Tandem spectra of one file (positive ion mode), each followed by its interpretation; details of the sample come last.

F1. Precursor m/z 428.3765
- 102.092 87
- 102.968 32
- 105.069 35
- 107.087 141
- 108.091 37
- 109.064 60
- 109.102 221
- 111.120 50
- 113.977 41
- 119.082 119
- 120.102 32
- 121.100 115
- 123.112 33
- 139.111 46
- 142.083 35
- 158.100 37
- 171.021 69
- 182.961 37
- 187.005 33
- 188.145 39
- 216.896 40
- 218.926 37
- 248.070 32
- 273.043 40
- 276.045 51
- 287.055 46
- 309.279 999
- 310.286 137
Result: Tentative composition C25H50NO4+. Retention 35.6 min.

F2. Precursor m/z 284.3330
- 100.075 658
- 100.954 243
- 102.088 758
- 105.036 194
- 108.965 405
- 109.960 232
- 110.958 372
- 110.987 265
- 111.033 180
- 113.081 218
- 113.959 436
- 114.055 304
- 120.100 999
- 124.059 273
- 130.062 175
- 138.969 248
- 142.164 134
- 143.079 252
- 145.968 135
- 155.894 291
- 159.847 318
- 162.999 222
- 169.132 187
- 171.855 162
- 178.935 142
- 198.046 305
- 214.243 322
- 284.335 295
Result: No confident formula. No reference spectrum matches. Retention 36.0 min.

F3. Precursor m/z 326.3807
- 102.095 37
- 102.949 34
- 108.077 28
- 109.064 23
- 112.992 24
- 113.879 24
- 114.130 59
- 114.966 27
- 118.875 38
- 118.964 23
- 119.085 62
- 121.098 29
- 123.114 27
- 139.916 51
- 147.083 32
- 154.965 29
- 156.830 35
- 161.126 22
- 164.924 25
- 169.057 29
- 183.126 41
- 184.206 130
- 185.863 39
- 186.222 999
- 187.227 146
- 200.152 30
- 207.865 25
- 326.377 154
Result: Ranked ion formulas (unconfirmed): C22H48N+ 0.08. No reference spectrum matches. Retention 36.0 min.

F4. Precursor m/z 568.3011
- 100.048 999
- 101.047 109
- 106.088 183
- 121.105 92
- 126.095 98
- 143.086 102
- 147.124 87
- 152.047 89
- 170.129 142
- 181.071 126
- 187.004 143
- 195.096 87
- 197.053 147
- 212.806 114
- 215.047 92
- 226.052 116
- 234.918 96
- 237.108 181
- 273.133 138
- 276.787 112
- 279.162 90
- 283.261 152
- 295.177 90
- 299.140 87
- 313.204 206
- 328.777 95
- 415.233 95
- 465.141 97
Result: No confident formula. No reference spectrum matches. Retention 36.0 min.

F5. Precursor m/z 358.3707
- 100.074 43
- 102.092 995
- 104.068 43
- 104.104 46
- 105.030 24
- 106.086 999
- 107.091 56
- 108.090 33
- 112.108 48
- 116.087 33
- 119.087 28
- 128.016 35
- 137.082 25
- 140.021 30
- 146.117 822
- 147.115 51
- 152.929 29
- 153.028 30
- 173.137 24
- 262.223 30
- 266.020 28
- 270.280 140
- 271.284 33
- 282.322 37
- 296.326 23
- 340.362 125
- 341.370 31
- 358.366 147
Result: No confident formula. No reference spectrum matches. Retention 36.1 min.

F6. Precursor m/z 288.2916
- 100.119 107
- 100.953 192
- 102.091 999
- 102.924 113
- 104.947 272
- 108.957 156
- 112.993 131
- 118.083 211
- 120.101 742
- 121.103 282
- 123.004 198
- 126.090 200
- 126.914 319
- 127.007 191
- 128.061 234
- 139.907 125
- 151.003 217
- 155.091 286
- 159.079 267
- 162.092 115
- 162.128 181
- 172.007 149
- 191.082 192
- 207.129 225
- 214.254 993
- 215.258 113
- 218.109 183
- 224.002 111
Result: Tentative composition C17H38NO2+. This scan alone may not settle the call. Much of the strong signal is not assigned to this ion. Retention 36.1 min.

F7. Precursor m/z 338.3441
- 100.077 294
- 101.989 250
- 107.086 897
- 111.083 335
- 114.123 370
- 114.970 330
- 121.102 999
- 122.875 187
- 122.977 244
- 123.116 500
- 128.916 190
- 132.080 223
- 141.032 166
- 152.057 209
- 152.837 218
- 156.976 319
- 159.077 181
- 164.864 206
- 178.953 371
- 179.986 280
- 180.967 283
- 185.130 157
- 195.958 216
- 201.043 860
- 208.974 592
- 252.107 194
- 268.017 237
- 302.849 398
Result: No confident formula. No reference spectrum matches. Retention 36.3 min.

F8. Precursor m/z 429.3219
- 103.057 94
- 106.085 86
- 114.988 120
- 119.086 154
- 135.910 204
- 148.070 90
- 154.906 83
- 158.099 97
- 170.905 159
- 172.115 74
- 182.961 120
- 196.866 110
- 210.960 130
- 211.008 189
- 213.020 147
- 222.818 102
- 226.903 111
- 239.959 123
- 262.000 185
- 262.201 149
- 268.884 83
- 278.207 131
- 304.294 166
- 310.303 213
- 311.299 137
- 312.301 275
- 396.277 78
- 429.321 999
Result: No confident formula. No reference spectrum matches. Retention 36.5 min.

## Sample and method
Instrument: 6530 QTOF/MS
Sample: run type: blank
Dataset: sildenafil citrate in vitro metabolism data at human, rat, mouse, monkey, dog microsome
